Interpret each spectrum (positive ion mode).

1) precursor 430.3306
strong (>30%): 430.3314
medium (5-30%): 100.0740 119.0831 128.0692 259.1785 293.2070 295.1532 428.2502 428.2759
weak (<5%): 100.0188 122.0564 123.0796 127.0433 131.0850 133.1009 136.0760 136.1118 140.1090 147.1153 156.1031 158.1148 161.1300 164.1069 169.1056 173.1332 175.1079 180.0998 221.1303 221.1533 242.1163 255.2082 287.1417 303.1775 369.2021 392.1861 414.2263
Ion formula probably C27H44NO3+. It comes off at 3.0 min.

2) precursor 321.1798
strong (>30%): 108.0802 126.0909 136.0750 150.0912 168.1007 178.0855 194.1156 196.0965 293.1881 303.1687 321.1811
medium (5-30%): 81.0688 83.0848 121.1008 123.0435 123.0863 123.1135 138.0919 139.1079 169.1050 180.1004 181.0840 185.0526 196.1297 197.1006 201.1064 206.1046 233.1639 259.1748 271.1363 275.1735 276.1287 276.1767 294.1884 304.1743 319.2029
Precursor loses CH2O2 to 275.1735. Candidate ion formulas, none certain: C17H25N2O4+ (score 0.88, explains 77%). If right, neutral C17H24N2O4, [M+H]+. Under C17H25N2O4+: main product ions: 303.1687 C17H23N2O3+, 275.1735 C16H23N2O2+, 233.1639 C14H21N2O+, 196.0965 C10H14NO3+, 194.1156 C11H16NO2+, 181.0840 C10H13O3+, 180.1004 C10H14NO2+, 178.0855 C10H12NO2+, 168.1007 C9H14NO2+, 150.0912 C9H12NO+, 136.0750 C8H10NO+, 126.0909 C7H12NO+, 123.0435 C7H7O2+, 121.1008 C9H13+, 108.0802 C7H10N+, 83.0848 C6H11+, 81.0688 C6H9+. It comes off at 2.7 min.

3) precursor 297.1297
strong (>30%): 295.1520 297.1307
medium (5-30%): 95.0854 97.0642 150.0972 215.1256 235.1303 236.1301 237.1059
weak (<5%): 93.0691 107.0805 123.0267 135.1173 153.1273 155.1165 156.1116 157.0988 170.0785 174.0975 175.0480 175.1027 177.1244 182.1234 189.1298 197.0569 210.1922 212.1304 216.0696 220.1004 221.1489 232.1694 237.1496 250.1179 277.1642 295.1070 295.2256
The ion is C13H22NaO6+. This scan alone may not settle the call. It comes off at 3.0 min.

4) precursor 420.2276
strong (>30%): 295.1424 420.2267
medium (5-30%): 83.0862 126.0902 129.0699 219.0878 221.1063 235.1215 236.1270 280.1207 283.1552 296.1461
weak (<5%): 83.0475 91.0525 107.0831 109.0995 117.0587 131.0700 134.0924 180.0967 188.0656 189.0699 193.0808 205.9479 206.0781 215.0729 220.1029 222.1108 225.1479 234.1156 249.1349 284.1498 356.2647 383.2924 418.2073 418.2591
Ion formula probably C25H30N3O3+. It comes off at 2.9 min.
Peak formulas, by exact mass: 126.0902 C7H12NO+; 129.0699 C10H9+; 221.1063 C15H13N2+; 225.1479 C13H21O3+; 235.1215 C16H15N2+; 295.1424 C18H19N2O2+; 420.2267 precursor

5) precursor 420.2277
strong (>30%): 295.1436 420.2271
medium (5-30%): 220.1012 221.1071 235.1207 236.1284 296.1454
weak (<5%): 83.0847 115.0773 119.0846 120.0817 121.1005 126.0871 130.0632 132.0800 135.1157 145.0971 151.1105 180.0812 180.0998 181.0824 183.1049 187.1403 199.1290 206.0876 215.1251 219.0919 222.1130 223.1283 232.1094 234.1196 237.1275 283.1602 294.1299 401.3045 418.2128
Ion formula probably C25H30N3O3+. It comes off at 2.9 min.
Peak formulas, by exact mass: 221.1071 C15H13N2+; 235.1207 C16H15N2+; 295.1436 C18H19N2O2+; 420.2271 precursor

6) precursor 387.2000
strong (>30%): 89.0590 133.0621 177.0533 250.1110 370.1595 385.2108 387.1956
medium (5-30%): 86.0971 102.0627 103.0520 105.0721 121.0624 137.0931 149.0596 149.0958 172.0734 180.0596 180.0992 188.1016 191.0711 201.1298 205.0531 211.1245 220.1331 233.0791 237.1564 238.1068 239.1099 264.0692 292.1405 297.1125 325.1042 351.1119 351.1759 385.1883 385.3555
Precursor loses 2 H2O to 351.1759. By mass alone: 149.0958 C10H13O+, 89.0590 C4H9O2+. Possible markers: 89.0590 (polyethylene glycol unit). It comes off at 2.8 min.

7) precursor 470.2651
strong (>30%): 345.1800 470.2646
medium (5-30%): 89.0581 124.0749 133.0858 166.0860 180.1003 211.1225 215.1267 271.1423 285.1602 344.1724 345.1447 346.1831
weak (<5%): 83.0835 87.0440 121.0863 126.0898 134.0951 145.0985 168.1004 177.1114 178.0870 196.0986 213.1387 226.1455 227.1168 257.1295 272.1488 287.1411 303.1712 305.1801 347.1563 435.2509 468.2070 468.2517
By mass alone: 166.0860 C9H12NO2+, 134.0951 C9H12N+, 133.0858 C6H13O3+, 89.0581 C4H9O2+. Possible markers: 133.0858 (polyethylene glycol unit). It comes off at 2.8 min.

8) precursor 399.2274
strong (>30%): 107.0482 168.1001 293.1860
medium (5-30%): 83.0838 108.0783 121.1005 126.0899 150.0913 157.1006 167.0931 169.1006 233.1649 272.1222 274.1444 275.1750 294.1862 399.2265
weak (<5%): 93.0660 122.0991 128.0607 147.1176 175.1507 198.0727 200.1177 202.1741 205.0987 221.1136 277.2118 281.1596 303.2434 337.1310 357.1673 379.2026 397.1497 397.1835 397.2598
Likely formula C23H30N2O4 ([M+H]+, ion C23H31N2O4+). It comes off at 3.0 min.
Peak formulas, by exact mass: 107.0482 C7H7O+; 121.1005 C9H13+; 126.0899 C7H12NO+; 157.1006 C12H13+; 168.1001 C9H14NO2+; 275.1750 C16H23N2O2+; 293.1860 C21H25O+; 399.2265 precursor

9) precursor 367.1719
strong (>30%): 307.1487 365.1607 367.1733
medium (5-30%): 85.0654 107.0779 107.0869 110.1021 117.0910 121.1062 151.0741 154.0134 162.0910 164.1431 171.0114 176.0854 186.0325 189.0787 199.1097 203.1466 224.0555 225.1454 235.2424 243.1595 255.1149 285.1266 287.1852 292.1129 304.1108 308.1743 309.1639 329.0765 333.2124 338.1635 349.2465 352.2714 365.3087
Precursor loses C2H4O2 to 307.1487. By mass alone: 164.1431 C11H18N+, 154.0134 C6H4NO4+, 117.0910 C6H13O2+. It comes off at 3.1 min.

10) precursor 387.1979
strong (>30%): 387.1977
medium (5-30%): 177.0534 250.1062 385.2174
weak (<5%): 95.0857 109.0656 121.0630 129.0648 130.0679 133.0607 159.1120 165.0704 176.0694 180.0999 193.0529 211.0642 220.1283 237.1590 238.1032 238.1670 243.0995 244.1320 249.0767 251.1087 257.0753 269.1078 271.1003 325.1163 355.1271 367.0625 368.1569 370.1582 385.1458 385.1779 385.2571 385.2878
The ion is C17H32NaO8+. This ion alone may not settle the call. It comes off at 2.7 min.

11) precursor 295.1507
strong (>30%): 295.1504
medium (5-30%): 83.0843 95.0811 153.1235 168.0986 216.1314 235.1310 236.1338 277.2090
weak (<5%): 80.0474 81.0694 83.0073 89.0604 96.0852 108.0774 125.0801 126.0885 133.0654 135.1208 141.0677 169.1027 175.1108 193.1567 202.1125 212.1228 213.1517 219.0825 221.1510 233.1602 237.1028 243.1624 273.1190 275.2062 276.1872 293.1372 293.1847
Ion formula probably C14H24NaO5+. This scan alone may not settle the call. It comes off at 3.1 min.

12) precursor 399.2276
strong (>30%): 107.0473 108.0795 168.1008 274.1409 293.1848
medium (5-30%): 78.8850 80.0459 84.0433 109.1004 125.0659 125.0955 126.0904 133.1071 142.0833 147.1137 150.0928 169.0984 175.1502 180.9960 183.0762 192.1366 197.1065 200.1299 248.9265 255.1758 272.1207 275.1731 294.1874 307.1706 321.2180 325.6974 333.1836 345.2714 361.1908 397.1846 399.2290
Ion formula probably C23H31N2O4+. It comes off at 3.0 min.
Peak formulas, by exact mass: 84.0433 C4H6NO+; 107.0473 C7H7O+; 108.0795 C7H10N+; 109.1004 C8H13+; 125.0955 C8H13O+; 126.0904 C7H12NO+; 168.1008 C9H14NO2+; 183.0762 C8H11N2O3+; 192.1366 C12H18NO+; 197.1065 C13H13N2+; 200.1299 C13H16N2+•; 274.1409 C16H20NO3+; 275.1731 C16H23N2O2+; 293.1848 C16H25N2O3+; 399.2290 precursor

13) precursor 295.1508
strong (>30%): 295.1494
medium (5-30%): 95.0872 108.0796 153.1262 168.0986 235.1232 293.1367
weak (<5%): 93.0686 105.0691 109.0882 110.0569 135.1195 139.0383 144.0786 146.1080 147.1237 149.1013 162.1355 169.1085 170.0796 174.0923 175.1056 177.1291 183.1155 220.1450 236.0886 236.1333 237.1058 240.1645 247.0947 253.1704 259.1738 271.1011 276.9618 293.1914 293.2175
Ion formula probably C14H24NaO5+. This scan alone may not settle the call. It comes off at 3.1 min.

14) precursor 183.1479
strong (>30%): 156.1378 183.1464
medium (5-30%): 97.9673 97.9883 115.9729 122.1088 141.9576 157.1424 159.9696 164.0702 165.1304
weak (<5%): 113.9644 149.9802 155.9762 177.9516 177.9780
Likely formula C10H18N2O ([M+H]+, ion C10H19N2O+). This scan alone may not settle the call. It comes off at 3.1 min.
Peak formulas, by exact mass: 156.1378 C9H18NO+ (loss of HCN); 183.1464 precursor

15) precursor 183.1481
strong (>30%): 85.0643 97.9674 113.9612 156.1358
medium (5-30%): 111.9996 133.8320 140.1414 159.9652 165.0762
Ion formula probably C10H19N2O+. This scan alone may not settle the call. Much of the strong signal is not assigned to this ion. It comes off at 3.1 min.

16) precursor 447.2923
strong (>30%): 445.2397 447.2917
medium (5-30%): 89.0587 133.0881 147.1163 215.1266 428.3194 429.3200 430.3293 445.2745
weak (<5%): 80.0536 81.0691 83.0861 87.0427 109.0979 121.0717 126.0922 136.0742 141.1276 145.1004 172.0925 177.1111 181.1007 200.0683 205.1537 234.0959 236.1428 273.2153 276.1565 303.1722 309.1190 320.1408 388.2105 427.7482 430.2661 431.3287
Ion formula probably C21H44NaO8+. This ion alone may not settle the call. It comes off at 2.9 min.

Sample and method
Organism or sample type: Homo sapiens
Instrument: maXis
Preparation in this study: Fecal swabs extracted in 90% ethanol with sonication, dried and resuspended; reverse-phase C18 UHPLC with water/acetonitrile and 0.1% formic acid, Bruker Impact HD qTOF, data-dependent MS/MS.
Extract: 90% ethanol
Material: feces (swab extract)
Dataset: AMG 500 09202016
Accession: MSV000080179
